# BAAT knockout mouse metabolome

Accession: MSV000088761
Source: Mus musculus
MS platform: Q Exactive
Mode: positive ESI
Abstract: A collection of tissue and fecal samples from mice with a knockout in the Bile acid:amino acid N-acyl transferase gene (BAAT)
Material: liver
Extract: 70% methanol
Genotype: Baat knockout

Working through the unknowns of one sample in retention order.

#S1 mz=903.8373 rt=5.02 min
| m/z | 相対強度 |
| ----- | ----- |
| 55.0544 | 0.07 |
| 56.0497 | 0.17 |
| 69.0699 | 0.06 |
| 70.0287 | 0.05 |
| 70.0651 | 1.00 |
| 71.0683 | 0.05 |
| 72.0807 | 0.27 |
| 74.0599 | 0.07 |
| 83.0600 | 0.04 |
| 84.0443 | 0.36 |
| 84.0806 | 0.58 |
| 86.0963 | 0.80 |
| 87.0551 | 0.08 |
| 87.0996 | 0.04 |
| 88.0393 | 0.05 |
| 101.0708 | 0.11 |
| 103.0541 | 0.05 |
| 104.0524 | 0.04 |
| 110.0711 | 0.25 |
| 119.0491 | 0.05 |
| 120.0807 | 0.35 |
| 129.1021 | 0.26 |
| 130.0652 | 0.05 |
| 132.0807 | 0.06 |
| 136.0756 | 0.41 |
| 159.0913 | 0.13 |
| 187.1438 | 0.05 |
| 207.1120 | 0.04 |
Fragments with one fitting formula: 159.0913 C10H11N2+, 136.0756 C8H10NO+, 132.0807 C9H10N+, 129.1021 C6H13N2O+, 120.0807 C8H10N+, 110.0711 C5H8N3+, 101.0708 C4H9N2O+, 88.0393 C3H6NO2+, 87.0551 C3H7N2O+, 86.0963 C5H12N+, 84.0806 C5H10N+, 84.0443 C4H6NO+, 74.0599 C3H8NO+, 72.0807 C4H10N+, 70.0651 C4H8N+, 69.0699 C5H9+, 56.0497 C3H6N+, 55.0544 C4H7+.

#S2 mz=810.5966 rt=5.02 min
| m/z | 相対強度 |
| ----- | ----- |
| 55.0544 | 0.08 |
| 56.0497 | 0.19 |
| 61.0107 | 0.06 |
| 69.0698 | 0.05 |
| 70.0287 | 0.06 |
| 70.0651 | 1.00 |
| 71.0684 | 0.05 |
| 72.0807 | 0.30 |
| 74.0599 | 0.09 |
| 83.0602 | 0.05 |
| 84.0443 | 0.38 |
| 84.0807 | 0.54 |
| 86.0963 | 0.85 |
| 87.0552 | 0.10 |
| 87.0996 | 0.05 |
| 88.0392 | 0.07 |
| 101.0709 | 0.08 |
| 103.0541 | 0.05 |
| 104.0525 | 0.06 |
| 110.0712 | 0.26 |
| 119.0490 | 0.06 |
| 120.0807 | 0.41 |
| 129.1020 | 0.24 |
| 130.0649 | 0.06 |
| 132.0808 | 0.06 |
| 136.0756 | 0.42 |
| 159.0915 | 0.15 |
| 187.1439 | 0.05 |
Fragments with one fitting formula: 159.0915 C10H11N2+, 136.0756 C8H10NO+, 132.0808 C9H10N+, 130.0649 C9H8N+, 129.1020 C6H13N2O+, 120.0807 C8H10N+, 110.0712 C5H8N3+, 103.0541 C8H7+, 101.0709 C4H9N2O+, 88.0392 C3H6NO2+, 87.0552 C3H7N2O+, 86.0963 C5H12N+, 84.0807 C5H10N+, 84.0443 C4H6NO+, 74.0599 C3H8NO+, 72.0807 C4H10N+, 70.0651 C4H8N+, 70.0287 C3H4NO+, 69.0698 C5H9+, 56.0497 C3H6N+, 55.0544 C4H7+.

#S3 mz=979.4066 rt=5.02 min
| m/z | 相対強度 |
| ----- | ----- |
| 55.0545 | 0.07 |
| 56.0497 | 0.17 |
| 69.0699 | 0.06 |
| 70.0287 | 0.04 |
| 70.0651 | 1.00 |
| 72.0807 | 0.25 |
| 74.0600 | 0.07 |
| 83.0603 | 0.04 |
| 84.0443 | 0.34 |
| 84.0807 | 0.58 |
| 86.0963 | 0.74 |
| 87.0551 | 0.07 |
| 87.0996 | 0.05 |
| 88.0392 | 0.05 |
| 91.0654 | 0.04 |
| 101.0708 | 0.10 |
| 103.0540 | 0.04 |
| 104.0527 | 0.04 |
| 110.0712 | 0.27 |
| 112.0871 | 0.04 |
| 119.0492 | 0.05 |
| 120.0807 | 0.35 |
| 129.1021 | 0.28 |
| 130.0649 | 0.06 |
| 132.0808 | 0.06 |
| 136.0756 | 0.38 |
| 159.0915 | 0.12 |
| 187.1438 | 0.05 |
Fragments with one fitting formula: 159.0915 C10H11N2+, 136.0756 C8H10NO+, 132.0808 C9H10N+, 130.0649 C9H8N+, 129.1021 C6H13N2O+, 120.0807 C8H10N+, 110.0712 C5H8N3+, 101.0708 C4H9N2O+, 87.0551 C3H7N2O+, 86.0963 C5H12N+, 84.0807 C5H10N+, 84.0443 C4H6NO+, 74.0600 C3H8NO+, 72.0807 C4H10N+, 70.0651 C4H8N+, 69.0699 C5H9+, 56.0497 C3H6N+, 55.0545 C4H7+.

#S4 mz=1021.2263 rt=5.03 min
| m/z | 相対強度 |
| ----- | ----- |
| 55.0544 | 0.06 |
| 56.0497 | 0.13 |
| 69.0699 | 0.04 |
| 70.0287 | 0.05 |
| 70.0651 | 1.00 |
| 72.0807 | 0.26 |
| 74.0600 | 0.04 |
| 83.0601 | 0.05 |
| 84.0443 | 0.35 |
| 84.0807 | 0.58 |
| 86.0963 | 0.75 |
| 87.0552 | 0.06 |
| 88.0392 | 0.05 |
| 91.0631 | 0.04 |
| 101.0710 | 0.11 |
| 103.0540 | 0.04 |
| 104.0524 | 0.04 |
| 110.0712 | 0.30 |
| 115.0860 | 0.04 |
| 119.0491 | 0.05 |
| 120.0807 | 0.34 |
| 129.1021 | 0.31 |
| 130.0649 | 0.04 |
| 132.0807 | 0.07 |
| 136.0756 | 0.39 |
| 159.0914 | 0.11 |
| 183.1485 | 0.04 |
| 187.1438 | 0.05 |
Fragments with one fitting formula: 159.0914 C10H11N2+, 136.0756 C8H10NO+, 132.0807 C9H10N+, 129.1021 C6H13N2O+, 120.0807 C8H10N+, 110.0712 C5H8N3+, 101.0710 C4H9N2O+, 87.0552 C3H7N2O+, 86.0963 C5H12N+, 84.0807 C5H10N+, 84.0443 C4H6NO+, 72.0807 C4H10N+, 70.0651 C4H8N+, 56.0497 C3H6N+, 55.0544 C4H7+.

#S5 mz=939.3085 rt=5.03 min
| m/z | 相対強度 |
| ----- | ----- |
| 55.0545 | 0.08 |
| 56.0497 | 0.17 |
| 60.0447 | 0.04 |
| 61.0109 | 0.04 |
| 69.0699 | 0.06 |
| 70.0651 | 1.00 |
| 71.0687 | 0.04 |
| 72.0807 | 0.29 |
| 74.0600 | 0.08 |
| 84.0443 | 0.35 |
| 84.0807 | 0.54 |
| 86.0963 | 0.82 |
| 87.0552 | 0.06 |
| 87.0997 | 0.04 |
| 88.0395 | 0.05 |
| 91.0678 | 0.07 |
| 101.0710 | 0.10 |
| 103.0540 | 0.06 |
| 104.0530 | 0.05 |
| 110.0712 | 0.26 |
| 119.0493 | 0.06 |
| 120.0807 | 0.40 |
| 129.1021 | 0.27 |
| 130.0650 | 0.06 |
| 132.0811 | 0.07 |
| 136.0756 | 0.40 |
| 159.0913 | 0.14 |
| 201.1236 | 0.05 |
Fragments with one fitting formula: 159.0913 C10H11N2+, 136.0756 C8H10NO+, 132.0811 C9H10N+, 130.0650 C9H8N+, 129.1021 C6H13N2O+, 120.0807 C8H10N+, 110.0712 C5H8N3+, 103.0540 C8H7+, 101.0710 C4H9N2O+, 87.0552 C3H7N2O+, 86.0963 C5H12N+, 84.0807 C5H10N+, 84.0443 C4H6NO+, 74.0600 C3H8NO+, 72.0807 C4H10N+, 70.0651 C4H8N+, 69.0699 C5H9+, 56.0497 C3H6N+, 55.0545 C4H7+.

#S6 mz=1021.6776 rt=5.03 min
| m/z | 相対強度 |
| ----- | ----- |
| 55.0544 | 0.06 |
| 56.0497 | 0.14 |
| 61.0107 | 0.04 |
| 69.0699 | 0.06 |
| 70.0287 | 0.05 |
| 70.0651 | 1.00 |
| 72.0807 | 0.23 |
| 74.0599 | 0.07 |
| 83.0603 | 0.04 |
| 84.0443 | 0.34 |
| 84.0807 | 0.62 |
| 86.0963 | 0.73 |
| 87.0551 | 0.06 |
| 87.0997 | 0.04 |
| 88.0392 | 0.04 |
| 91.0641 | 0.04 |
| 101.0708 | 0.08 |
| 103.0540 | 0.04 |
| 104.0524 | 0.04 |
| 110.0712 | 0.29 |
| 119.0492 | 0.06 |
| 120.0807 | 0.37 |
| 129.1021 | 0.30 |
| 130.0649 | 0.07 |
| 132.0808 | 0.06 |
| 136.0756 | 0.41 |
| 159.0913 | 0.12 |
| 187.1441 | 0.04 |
Fragments with one fitting formula: 159.0913 C10H11N2+, 136.0756 C8H10NO+, 132.0808 C9H10N+, 130.0649 C9H8N+, 129.1021 C6H13N2O+, 120.0807 C8H10N+, 110.0712 C5H8N3+, 101.0708 C4H9N2O+, 87.0551 C3H7N2O+, 86.0963 C5H12N+, 84.0807 C5H10N+, 84.0443 C4H6NO+, 74.0599 C3H8NO+, 72.0807 C4H10N+, 70.0651 C4H8N+, 69.0699 C5H9+, 56.0497 C3H6N+, 55.0544 C4H7+.

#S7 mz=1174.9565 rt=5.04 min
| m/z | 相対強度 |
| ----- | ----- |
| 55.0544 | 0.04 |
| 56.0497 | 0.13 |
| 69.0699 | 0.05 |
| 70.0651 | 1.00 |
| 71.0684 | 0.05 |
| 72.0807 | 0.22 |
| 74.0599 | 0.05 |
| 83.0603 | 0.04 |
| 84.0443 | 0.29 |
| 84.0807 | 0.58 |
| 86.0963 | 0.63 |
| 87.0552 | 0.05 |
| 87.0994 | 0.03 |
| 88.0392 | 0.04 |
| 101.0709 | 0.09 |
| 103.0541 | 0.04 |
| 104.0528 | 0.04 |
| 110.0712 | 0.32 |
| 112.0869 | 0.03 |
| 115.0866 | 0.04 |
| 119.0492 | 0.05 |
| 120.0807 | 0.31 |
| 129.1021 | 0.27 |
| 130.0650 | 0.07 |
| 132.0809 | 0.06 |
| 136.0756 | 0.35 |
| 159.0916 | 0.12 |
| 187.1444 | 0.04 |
Fragments with one fitting formula: 159.0916 C10H11N2+, 136.0756 C8H10NO+, 132.0809 C9H10N+, 130.0650 C9H8N+, 129.1021 C6H13N2O+, 120.0807 C8H10N+, 110.0712 C5H8N3+, 101.0709 C4H9N2O+, 86.0963 C5H12N+, 84.0807 C5H10N+, 84.0443 C4H6NO+, 74.0599 C3H8NO+, 72.0807 C4H10N+, 70.0651 C4H8N+, 56.0497 C3H6N+.

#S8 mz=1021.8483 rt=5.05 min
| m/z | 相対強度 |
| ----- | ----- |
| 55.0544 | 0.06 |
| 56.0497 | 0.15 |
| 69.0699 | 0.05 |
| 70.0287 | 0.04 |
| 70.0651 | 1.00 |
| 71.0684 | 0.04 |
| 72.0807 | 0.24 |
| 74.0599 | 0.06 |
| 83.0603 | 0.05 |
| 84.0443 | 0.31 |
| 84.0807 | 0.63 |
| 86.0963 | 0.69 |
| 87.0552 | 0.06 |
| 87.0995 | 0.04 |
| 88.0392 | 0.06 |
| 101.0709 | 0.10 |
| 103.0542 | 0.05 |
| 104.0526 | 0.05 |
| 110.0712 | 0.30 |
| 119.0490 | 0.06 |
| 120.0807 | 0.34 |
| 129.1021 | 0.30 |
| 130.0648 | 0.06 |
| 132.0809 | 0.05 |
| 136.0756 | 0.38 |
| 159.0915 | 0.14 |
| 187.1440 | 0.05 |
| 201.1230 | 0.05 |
Fragments with one fitting formula: 159.0915 C10H11N2+, 136.0756 C8H10NO+, 132.0809 C9H10N+, 130.0648 C9H8N+, 129.1021 C6H13N2O+, 120.0807 C8H10N+, 110.0712 C5H8N3+, 103.0542 C8H7+, 101.0709 C4H9N2O+, 88.0392 C3H6NO2+, 87.0552 C3H7N2O+, 86.0963 C5H12N+, 84.0807 C5H10N+, 84.0443 C4H6NO+, 74.0599 C3H8NO+, 72.0807 C4H10N+, 70.0651 C4H8N+, 69.0699 C5H9+, 56.0497 C3H6N+, 55.0544 C4H7+.

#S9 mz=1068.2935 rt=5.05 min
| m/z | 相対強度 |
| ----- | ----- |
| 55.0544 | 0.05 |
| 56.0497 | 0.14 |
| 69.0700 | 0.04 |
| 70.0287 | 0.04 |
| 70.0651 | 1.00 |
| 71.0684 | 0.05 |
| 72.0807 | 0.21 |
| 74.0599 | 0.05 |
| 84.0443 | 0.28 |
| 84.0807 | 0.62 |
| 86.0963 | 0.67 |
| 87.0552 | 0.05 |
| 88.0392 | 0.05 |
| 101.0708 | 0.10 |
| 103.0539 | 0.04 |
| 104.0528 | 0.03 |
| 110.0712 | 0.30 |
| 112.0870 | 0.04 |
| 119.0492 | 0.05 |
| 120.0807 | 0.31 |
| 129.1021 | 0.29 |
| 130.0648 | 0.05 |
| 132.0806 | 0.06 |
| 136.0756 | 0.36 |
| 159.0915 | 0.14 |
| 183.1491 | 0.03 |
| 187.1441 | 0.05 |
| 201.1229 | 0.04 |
Fragments with one fitting formula: 159.0915 C10H11N2+, 136.0756 C8H10NO+, 132.0806 C9H10N+, 130.0648 C9H8N+, 129.1021 C6H13N2O+, 120.0807 C8H10N+, 110.0712 C5H8N3+, 101.0708 C4H9N2O+, 87.0552 C3H7N2O+, 86.0963 C5H12N+, 84.0807 C5H10N+, 84.0443 C4H6NO+, 72.0807 C4H10N+, 70.0651 C4H8N+, 56.0497 C3H6N+, 55.0544 C4H7+.

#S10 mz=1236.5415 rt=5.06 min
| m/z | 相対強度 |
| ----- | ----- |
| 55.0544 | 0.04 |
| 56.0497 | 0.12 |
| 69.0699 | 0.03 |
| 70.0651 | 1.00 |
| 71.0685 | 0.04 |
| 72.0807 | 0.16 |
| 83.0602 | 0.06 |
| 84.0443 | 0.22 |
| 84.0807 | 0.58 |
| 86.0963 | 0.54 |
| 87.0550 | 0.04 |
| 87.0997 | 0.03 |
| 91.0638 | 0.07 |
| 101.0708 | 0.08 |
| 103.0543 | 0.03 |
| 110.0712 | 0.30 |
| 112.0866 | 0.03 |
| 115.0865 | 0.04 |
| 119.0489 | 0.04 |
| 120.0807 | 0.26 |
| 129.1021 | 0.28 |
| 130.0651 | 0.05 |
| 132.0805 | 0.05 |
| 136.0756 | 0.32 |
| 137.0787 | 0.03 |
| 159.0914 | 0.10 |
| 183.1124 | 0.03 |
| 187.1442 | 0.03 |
Fragments with one fitting formula: 159.0914 C10H11N2+, 136.0756 C8H10NO+, 132.0805 C9H10N+, 129.1021 C6H13N2O+, 120.0807 C8H10N+, 110.0712 C5H8N3+, 101.0708 C4H9N2O+, 86.0963 C5H12N+, 84.0807 C5H10N+, 84.0443 C4H6NO+, 83.0602 C4H7N2+, 72.0807 C4H10N+, 70.0651 C4H8N+, 56.0497 C3H6N+.

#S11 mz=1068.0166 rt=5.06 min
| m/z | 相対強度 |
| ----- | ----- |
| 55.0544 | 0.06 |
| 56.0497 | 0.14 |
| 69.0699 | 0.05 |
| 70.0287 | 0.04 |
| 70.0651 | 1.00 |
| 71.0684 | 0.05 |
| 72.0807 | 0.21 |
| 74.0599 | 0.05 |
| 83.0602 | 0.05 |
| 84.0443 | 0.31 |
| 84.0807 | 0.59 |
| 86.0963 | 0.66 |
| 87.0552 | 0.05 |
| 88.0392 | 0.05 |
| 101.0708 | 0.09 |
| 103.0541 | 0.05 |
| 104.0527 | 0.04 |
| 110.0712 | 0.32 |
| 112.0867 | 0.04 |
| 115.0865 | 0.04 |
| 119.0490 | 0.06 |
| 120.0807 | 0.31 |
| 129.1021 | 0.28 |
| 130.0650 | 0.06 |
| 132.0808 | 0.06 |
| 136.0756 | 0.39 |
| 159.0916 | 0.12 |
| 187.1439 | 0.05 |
Fragments with one fitting formula: 159.0916 C10H11N2+, 136.0756 C8H10NO+, 132.0808 C9H10N+, 130.0650 C9H8N+, 129.1021 C6H13N2O+, 120.0807 C8H10N+, 110.0712 C5H8N3+, 101.0708 C4H9N2O+, 87.0552 C3H7N2O+, 86.0963 C5H12N+, 84.0807 C5H10N+, 84.0443 C4H6NO+, 74.0599 C3H8NO+, 72.0807 C4H10N+, 70.0651 C4H8N+, 56.0497 C3H6N+, 55.0544 C4H7+.

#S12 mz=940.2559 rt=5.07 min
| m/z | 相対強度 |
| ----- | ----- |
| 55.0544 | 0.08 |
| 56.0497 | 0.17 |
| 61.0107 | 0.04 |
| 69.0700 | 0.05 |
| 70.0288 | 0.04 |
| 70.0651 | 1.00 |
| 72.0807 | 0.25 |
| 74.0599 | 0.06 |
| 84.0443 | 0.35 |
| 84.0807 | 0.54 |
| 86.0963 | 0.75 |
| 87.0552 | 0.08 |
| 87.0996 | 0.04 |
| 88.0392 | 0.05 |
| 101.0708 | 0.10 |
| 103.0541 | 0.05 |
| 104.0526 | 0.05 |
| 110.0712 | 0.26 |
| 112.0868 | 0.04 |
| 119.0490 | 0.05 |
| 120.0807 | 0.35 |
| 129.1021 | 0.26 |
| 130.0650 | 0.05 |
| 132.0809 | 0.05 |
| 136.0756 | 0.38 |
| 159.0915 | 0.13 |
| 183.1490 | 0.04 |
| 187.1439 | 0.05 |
Fragments with one fitting formula: 159.0915 C10H11N2+, 136.0756 C8H10NO+, 132.0809 C9H10N+, 130.0650 C9H8N+, 129.1021 C6H13N2O+, 120.0807 C8H10N+, 110.0712 C5H8N3+, 103.0541 C8H7+, 101.0708 C4H9N2O+, 87.0552 C3H7N2O+, 86.0963 C5H12N+, 84.0807 C5H10N+, 84.0443 C4H6NO+, 74.0599 C3H8NO+, 72.0807 C4H10N+, 70.0651 C4H8N+, 69.0700 C5H9+, 56.0497 C3H6N+, 55.0544 C4H7+.

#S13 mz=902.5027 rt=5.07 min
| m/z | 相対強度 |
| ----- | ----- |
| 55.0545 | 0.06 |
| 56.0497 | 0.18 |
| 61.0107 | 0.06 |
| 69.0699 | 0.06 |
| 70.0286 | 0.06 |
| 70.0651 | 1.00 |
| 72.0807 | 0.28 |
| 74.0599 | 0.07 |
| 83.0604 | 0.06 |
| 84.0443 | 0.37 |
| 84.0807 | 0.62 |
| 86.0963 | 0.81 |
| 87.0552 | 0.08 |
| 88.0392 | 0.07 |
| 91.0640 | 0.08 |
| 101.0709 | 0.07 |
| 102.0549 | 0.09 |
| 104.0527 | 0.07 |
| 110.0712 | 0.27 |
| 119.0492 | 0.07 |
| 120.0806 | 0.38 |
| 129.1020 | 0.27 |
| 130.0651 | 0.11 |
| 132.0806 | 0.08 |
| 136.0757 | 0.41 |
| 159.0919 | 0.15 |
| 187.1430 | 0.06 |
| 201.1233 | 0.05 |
Fragments with one fitting formula: 159.0919 C10H11N2+, 136.0757 C8H10NO+, 132.0806 C9H10N+, 130.0651 C9H8N+, 129.1020 C6H13N2O+, 120.0806 C8H10N+, 110.0712 C5H8N3+, 102.0549 C4H8NO2+, 101.0709 C4H9N2O+, 88.0392 C3H6NO2+, 87.0552 C3H7N2O+, 86.0963 C5H12N+, 84.0807 C5H10N+, 84.0443 C4H6NO+, 83.0604 C4H7N2+, 74.0599 C3H8NO+, 72.0807 C4H10N+, 70.0651 C4H8N+, 70.0286 C3H4NO+, 69.0699 C5H9+, 56.0497 C3H6N+, 55.0545 C4H7+.

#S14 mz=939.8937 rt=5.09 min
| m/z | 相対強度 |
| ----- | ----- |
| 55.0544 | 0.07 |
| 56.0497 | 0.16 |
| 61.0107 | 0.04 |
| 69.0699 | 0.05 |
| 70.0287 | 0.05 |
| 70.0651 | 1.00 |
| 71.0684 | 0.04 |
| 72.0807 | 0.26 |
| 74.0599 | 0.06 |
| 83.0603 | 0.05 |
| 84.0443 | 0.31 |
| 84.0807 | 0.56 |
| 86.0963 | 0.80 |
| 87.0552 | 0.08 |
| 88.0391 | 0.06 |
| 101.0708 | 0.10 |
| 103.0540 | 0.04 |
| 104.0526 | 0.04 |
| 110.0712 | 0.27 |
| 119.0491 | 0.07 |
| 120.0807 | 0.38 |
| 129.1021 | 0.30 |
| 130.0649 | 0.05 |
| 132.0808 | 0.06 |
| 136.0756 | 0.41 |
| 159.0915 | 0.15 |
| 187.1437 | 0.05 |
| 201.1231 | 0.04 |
Fragments with one fitting formula: 159.0915 C10H11N2+, 136.0756 C8H10NO+, 132.0808 C9H10N+, 130.0649 C9H8N+, 129.1021 C6H13N2O+, 120.0807 C8H10N+, 110.0712 C5H8N3+, 101.0708 C4H9N2O+, 88.0391 C3H6NO2+, 87.0552 C3H7N2O+, 86.0963 C5H12N+, 84.0807 C5H10N+, 84.0443 C4H6NO+, 83.0603 C4H7N2+, 74.0599 C3H8NO+, 72.0807 C4H10N+, 70.0651 C4H8N+, 69.0699 C5H9+, 56.0497 C3H6N+, 55.0544 C4H7+.

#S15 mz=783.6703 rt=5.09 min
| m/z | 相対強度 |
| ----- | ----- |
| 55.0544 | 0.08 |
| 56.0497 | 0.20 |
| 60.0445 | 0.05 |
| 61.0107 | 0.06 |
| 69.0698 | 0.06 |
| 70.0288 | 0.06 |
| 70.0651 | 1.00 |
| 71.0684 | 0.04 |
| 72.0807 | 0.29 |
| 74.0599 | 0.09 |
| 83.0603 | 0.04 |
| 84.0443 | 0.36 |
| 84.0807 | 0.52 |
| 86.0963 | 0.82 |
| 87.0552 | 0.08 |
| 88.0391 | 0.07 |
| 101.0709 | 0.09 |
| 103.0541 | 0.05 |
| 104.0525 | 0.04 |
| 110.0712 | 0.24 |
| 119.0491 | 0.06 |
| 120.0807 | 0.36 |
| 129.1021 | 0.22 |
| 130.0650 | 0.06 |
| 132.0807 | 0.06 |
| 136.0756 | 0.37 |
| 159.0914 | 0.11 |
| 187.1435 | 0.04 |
Fragments with one fitting formula: 159.0914 C10H11N2+, 136.0756 C8H10NO+, 132.0807 C9H10N+, 130.0650 C9H8N+, 129.1021 C6H13N2O+, 120.0807 C8H10N+, 110.0712 C5H8N3+, 101.0709 C4H9N2O+, 88.0391 C3H6NO2+, 87.0552 C3H7N2O+, 86.0963 C5H12N+, 84.0807 C5H10N+, 84.0443 C4H6NO+, 74.0599 C3H8NO+, 72.0807 C4H10N+, 70.0651 C4H8N+, 70.0288 C3H4NO+, 69.0698 C5H9+, 56.0497 C3H6N+, 55.0544 C4H7+.

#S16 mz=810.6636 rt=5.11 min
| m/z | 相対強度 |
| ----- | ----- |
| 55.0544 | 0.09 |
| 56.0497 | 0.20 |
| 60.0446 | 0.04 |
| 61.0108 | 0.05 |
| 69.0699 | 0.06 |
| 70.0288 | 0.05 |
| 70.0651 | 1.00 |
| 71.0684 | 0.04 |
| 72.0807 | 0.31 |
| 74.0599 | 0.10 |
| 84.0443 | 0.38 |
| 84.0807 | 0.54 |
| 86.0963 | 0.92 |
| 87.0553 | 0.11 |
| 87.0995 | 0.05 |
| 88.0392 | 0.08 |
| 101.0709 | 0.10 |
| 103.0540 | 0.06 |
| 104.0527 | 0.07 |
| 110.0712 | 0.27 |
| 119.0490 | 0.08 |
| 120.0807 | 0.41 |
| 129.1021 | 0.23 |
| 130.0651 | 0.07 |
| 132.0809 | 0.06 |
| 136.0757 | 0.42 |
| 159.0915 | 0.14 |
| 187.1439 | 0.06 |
Fragments with one fitting formula: 159.0915 C10H11N2+, 136.0757 C8H10NO+, 132.0809 C9H10N+, 130.0651 C9H8N+, 129.1021 C6H13N2O+, 120.0807 C8H10N+, 110.0712 C5H8N3+, 103.0540 C8H7+, 101.0709 C4H9N2O+, 88.0392 C3H6NO2+, 87.0553 C3H7N2O+, 86.0963 C5H12N+, 84.0807 C5H10N+, 84.0443 C4H6NO+, 74.0599 C3H8NO+, 72.0807 C4H10N+, 70.0651 C4H8N+, 69.0699 C5H9+, 56.0497 C3H6N+, 55.0544 C4H7+.

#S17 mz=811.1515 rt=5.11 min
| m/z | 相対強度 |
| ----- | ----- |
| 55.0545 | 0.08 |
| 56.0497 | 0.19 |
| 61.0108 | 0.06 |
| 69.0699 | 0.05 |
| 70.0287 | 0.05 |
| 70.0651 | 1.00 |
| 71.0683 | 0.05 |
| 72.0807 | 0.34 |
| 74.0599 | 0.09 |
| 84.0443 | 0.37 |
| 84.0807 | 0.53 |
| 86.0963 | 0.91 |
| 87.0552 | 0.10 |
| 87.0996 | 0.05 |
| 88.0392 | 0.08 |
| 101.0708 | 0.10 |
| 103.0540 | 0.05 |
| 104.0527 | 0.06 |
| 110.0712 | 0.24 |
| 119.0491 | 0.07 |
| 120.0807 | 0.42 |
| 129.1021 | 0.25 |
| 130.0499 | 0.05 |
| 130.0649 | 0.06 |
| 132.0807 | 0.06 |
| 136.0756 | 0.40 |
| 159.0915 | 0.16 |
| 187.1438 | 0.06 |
Fragments with one fitting formula: 159.0915 C10H11N2+, 136.0756 C8H10NO+, 132.0807 C9H10N+, 130.0649 C9H8N+, 129.1021 C6H13N2O+, 120.0807 C8H10N+, 110.0712 C5H8N3+, 101.0708 C4H9N2O+, 88.0392 C3H6NO2+, 87.0552 C3H7N2O+, 86.0963 C5H12N+, 84.0807 C5H10N+, 84.0443 C4H6NO+, 74.0599 C3H8NO+, 72.0807 C4H10N+, 70.0651 C4H8N+, 70.0287 C3H4NO+, 69.0699 C5H9+, 56.0497 C3H6N+, 55.0545 C4H7+.

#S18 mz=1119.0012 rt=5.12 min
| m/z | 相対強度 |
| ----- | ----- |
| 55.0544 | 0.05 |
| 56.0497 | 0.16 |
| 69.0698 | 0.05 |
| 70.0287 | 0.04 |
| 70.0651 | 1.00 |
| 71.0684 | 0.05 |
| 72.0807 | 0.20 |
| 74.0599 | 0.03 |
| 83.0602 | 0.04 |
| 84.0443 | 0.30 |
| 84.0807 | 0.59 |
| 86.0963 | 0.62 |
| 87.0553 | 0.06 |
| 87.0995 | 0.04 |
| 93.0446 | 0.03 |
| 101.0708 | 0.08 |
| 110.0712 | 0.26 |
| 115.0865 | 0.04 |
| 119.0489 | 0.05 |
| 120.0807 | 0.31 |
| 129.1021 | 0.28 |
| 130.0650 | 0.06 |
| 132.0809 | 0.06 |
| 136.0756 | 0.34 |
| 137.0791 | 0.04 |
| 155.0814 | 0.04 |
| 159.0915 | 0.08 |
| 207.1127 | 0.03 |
Fragments with one fitting formula: 159.0915 C10H11N2+, 136.0756 C8H10NO+, 132.0809 C9H10N+, 130.0650 C9H8N+, 129.1021 C6H13N2O+, 120.0807 C8H10N+, 110.0712 C5H8N3+, 101.0708 C4H9N2O+, 87.0553 C3H7N2O+, 86.0963 C5H12N+, 84.0807 C5H10N+, 84.0443 C4H6NO+, 72.0807 C4H10N+, 70.0651 C4H8N+, 69.0698 C5H9+, 56.0497 C3H6N+, 55.0544 C4H7+.

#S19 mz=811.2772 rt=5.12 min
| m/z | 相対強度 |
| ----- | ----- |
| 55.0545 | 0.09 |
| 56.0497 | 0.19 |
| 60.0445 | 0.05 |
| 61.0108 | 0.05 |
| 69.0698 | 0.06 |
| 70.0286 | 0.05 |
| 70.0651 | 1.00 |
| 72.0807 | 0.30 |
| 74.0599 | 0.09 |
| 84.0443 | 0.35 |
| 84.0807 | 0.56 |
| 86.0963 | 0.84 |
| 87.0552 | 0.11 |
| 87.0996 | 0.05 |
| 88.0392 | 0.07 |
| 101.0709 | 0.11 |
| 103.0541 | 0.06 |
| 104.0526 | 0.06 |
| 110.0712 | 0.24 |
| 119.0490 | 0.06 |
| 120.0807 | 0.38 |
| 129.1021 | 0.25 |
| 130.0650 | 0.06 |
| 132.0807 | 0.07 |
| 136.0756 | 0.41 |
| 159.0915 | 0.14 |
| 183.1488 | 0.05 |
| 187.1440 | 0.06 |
Fragments with one fitting formula: 159.0915 C10H11N2+, 136.0756 C8H10NO+, 132.0807 C9H10N+, 130.0650 C9H8N+, 129.1021 C6H13N2O+, 120.0807 C8H10N+, 110.0712 C5H8N3+, 103.0541 C8H7+, 101.0709 C4H9N2O+, 88.0392 C3H6NO2+, 87.0552 C3H7N2O+, 86.0963 C5H12N+, 84.0807 C5H10N+, 84.0443 C4H6NO+, 74.0599 C3H8NO+, 72.0807 C4H10N+, 70.0651 C4H8N+, 69.0698 C5H9+, 56.0497 C3H6N+, 55.0545 C4H7+.
